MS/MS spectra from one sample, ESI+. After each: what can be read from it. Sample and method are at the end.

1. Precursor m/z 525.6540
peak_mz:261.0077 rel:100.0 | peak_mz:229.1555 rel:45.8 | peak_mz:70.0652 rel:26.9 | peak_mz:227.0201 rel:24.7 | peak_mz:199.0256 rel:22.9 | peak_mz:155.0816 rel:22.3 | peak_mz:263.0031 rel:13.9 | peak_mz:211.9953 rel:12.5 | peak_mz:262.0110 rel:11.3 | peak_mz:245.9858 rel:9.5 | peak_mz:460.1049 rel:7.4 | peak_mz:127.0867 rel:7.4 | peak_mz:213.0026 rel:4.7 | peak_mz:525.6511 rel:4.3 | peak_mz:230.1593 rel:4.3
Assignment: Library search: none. Formula: undetermined. Fragments with one fitting formula: 155.0816 C7H11N2O2+, 127.0867 C6H11N2O+, 70.0652 C4H8N+. Retention time: 10.4 min.

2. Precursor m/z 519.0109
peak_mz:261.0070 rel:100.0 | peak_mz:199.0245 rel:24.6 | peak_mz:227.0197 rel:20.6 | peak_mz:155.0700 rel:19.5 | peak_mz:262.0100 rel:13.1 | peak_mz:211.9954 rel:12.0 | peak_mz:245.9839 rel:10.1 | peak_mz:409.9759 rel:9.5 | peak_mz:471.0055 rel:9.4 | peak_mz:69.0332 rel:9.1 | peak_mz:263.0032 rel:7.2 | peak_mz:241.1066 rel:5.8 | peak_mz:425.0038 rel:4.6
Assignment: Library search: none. Formula: undetermined. Fragments with one fitting formula: 155.0700 C8H11O3+, 69.0332 C4H5O+. Retention time: 10.4 min.

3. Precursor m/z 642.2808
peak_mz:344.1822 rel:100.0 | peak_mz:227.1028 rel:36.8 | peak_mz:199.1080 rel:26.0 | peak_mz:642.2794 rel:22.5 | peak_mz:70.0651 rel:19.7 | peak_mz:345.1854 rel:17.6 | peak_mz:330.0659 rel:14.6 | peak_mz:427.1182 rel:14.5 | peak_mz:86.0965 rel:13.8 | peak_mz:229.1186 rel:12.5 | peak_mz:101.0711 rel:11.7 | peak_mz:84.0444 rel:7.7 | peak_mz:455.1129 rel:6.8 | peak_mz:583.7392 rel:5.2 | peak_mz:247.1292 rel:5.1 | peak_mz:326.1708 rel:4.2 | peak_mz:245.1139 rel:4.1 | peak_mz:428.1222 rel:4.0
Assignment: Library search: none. Formula: undetermined. Fragments with one fitting formula: 101.0711 C4H9N2O+, 86.0965 C5H12N+, 84.0444 C4H6NO+, 70.0651 C4H8N+. Retention time: 10.4 min.

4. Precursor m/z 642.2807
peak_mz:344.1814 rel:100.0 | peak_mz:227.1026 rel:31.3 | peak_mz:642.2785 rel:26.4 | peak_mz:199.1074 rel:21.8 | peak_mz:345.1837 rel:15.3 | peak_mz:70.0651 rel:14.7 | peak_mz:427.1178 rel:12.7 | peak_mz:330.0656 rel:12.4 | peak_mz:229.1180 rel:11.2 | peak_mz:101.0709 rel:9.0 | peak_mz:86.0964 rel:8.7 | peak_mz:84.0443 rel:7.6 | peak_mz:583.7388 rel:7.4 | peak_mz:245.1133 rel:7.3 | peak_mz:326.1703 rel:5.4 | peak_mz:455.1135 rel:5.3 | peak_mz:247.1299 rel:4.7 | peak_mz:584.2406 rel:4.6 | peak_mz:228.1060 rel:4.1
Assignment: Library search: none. Formula: undetermined. Fragments with one fitting formula: 101.0709 C4H9N2O+, 86.0964 C5H12N+, 84.0443 C4H6NO+, 70.0651 C4H8N+. Retention time: 10.4 min.

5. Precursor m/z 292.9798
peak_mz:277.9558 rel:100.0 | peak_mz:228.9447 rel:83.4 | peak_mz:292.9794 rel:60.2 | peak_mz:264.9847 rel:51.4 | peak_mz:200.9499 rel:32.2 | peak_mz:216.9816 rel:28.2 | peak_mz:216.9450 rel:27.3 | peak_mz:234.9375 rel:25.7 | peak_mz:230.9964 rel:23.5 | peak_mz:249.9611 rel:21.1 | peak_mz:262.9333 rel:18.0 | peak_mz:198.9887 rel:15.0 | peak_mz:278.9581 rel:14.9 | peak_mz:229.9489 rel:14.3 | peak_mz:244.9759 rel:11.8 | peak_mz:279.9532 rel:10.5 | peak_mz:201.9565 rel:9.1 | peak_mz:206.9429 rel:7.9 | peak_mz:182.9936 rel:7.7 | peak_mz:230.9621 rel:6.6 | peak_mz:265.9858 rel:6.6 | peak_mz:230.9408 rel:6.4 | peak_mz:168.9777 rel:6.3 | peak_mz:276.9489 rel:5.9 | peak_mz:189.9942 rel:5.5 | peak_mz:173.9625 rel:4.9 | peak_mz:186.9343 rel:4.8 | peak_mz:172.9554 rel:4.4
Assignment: Likely inorganic or metal-containing ion. Retention time: 10.6 min.

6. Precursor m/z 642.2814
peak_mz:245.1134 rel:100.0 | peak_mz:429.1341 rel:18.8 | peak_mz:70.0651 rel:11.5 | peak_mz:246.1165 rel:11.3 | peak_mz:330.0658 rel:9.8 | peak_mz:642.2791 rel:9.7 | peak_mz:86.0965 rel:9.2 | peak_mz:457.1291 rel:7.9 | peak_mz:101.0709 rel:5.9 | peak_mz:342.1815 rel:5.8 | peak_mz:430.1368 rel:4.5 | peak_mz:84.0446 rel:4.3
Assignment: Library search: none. Formula: undetermined. Fragments with one fitting formula: 101.0709 C4H9N2O+, 86.0965 C5H12N+, 70.0651 C4H8N+. Retention time: 10.6 min.

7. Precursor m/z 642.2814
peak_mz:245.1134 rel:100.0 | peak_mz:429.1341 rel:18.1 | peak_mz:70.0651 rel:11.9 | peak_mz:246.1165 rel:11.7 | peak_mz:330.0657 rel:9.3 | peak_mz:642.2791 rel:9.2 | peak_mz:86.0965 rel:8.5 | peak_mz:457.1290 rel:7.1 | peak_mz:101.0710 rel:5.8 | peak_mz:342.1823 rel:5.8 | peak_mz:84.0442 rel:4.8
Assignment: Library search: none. Formula: undetermined. Fragments with one fitting formula: 101.0710 C4H9N2O+, 86.0965 C5H12N+, 70.0651 C4H8N+. Retention time: 10.7 min.

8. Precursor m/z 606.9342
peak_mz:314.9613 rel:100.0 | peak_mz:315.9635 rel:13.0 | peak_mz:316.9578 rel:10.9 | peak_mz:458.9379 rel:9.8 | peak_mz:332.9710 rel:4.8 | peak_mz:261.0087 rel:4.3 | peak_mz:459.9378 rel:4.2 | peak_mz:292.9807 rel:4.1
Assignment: Likely inorganic or metal-containing ion. Retention time: 10.7 min.

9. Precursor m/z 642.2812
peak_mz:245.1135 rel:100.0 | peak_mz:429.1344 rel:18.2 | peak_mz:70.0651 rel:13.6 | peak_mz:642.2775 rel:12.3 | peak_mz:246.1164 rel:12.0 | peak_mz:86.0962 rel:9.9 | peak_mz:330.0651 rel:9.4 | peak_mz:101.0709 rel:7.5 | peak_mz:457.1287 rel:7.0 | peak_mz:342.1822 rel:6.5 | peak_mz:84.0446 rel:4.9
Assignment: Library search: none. Formula: undetermined. Fragments with one fitting formula: 101.0709 C4H9N2O+, 86.0962 C5H12N+, 70.0651 C4H8N+. Retention time: 10.7 min.

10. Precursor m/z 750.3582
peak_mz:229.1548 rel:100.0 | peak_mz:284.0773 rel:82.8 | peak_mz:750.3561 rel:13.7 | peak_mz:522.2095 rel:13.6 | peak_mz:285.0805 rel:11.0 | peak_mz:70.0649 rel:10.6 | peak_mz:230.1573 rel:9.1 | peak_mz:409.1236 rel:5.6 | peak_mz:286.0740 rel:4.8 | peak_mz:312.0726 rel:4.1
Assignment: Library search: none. Ranked ion formulas (unconfirmed): C38H53N3NaO11+ 0.60. If right, neutral C38H53N3O11, [M+Na]+. Assuming C38H53N3NaO11+: fragments: 409.1236 C18H21N2O9+, 284.0773 C12H14NO7+, 229.1548 C11H21N2O3+, 70.0649 C4H8N+. Retention time: 10.8 min.

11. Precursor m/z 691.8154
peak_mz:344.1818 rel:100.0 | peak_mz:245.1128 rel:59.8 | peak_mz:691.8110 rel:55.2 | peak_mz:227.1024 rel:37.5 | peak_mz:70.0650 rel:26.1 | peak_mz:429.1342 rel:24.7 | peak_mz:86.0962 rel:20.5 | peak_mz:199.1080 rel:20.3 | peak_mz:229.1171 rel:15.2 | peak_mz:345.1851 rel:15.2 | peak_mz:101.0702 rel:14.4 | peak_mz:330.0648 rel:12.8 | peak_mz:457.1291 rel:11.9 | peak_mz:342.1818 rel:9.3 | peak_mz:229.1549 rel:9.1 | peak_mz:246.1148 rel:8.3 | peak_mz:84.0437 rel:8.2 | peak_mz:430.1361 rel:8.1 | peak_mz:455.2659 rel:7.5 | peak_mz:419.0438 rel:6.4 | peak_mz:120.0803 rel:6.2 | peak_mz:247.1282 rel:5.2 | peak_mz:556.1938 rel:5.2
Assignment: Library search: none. Formula: undetermined. Fragments with one fitting formula: 120.0803 C8H10N+, 101.0702 C4H9N2O+, 86.0962 C5H12N+, 84.0437 C4H6NO+, 70.0650 C4H8N+. Retention time: 10.8 min.

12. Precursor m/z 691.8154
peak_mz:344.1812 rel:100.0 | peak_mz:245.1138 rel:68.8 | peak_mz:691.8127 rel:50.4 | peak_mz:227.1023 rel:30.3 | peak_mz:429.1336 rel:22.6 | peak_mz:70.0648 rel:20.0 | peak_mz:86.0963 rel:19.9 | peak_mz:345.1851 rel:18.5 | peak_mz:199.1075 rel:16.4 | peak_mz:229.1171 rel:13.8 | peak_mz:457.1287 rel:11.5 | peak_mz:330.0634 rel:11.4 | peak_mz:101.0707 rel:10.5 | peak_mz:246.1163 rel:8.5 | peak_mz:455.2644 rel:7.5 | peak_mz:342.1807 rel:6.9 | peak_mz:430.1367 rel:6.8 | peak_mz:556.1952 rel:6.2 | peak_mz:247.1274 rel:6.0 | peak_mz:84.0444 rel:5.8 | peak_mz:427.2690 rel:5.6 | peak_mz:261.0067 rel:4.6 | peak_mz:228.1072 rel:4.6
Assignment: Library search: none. Formula: undetermined. Fragments with one fitting formula: 101.0707 C4H9N2O+, 86.0963 C5H12N+, 84.0444 C4H6NO+, 70.0648 C4H8N+. Retention time: 10.9 min.

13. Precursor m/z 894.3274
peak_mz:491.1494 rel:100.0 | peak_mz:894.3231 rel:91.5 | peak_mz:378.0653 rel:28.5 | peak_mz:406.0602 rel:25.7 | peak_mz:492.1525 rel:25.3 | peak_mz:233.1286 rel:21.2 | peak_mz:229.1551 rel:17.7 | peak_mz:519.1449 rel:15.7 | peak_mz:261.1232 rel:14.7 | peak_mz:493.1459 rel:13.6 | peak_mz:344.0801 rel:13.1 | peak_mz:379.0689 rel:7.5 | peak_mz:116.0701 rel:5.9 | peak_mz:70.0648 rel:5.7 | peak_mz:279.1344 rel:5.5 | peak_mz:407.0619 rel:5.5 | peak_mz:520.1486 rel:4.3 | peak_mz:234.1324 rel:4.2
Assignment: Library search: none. Formula: undetermined. Fragments with one fitting formula: 116.0701 C5H10NO2+, 70.0648 C4H8N+. Retention time: 10.9 min.

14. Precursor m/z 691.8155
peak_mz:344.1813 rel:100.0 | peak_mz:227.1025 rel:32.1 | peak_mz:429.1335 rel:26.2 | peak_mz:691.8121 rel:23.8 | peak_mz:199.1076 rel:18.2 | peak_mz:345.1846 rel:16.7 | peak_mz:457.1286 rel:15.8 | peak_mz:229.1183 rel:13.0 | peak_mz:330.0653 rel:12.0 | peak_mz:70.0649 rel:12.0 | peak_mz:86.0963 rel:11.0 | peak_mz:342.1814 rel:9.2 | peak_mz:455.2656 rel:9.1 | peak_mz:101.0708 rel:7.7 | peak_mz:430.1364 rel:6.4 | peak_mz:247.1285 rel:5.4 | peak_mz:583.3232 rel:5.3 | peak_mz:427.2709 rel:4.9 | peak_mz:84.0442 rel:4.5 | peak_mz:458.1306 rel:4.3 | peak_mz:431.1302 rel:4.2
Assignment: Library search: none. Formula: undetermined. Fragments with one fitting formula: 101.0708 C4H9N2O+, 86.0963 C5H12N+, 70.0649 C4H8N+. Retention time: 11.0 min.

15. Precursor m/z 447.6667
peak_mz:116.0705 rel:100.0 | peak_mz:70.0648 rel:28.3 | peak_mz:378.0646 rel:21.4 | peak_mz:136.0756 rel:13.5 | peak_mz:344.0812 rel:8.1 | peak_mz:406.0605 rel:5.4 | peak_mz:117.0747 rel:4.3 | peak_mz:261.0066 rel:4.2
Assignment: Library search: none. Formula: undetermined. Fragments with one fitting formula: 136.0756 C8H10NO+, 116.0705 C5H10NO2+, 70.0648 C4H8N+. Retention time: 11.0 min.

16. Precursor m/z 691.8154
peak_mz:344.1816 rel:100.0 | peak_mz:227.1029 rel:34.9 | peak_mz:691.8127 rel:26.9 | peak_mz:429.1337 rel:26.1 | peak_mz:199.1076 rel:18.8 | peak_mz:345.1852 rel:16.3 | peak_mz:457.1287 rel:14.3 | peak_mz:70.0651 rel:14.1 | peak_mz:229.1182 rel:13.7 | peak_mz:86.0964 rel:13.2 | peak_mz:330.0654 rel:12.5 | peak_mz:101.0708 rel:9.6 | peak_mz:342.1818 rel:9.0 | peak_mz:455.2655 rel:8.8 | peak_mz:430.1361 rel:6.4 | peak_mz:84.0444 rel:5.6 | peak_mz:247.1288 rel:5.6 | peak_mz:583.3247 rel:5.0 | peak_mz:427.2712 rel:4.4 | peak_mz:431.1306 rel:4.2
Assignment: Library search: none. Formula: undetermined. Fragments with one fitting formula: 101.0708 C4H9N2O+, 86.0964 C5H12N+, 84.0444 C4H6NO+, 70.0651 C4H8N+. Retention time: 11.0 min.

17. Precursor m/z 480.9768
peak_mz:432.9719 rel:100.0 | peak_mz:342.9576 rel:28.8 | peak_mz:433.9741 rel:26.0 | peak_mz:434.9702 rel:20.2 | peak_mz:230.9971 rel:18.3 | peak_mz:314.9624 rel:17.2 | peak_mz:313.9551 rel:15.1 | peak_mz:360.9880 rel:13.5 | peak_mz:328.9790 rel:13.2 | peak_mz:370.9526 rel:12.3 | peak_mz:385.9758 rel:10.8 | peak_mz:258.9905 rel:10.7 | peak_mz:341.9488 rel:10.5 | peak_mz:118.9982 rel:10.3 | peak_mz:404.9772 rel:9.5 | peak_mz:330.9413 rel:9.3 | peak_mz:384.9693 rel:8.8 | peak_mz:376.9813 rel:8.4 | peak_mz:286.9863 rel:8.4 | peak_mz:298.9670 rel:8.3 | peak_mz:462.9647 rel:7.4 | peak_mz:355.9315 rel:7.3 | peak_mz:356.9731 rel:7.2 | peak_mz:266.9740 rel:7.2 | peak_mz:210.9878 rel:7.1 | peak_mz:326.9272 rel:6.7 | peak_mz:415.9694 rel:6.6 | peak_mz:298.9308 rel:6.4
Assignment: Likely inorganic or metal-containing ion. Retention time: 11.0 min.

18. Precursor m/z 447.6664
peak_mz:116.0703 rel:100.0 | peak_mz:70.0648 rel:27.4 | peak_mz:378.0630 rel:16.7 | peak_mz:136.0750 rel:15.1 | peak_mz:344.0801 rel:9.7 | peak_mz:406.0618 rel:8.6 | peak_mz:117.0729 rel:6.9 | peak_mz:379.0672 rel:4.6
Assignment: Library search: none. Formula: undetermined. Fragments with one fitting formula: 116.0703 C5H10NO2+, 70.0648 C4H8N+. Retention time: 11.0 min.

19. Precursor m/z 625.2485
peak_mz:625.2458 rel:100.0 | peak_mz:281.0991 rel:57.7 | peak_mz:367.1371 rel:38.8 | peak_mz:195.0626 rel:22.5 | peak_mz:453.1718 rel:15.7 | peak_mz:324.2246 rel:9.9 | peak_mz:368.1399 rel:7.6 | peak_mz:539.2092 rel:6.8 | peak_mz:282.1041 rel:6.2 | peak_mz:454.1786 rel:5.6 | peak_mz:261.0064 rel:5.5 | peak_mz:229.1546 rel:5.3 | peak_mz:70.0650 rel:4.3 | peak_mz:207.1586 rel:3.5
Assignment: Tentatively CC1CC(=O)OC(C)CC(=O)OC(C)CC(=O)OC(C)CC(=O)OC(C)CC(=O)OC(C)CC(=O)OC(C)CC(=O)O1 (C28H42O14, [M+Na]+). Retention time: 11.0 min.
Peak assignments: 195.0626 C8H12NaO4+; 207.1586 C10H23O4+; 281.0991 C12H18NaO6+; 453.1718 C20H30NaO10+; 539.2092 C24H36NaO12+; 625.2458 precursor
Structure candidates for C28H42O14 [M+Na]+, most likely first: CC1CC(=O)OC(C)CC(=O)OC(C)CC(=O)OC(C)CC(=O)OC(C)CC(=O)OC(C)CC(=O)OC(C)CC(=O)O1 (0.58); CCC1OC(=O)C(CC)OC(=O)C(CC)OC(=O)C(CC)OC(=O)C(CC)OC(=O)C(CC)OC(=O)C(CC)OC1=O (0.06); none of these (0.36)

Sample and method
Source: Burkholderia
Acquired on: impact
Medium: LB
Genotype: hmgA variant
Strain: Burkholderia cenocepacia K56-2
Extract: solid-phase extraction
Project: Burkholderia trimethoprim LB
Keywords: Burkholderia, Trimethoprim
Accession: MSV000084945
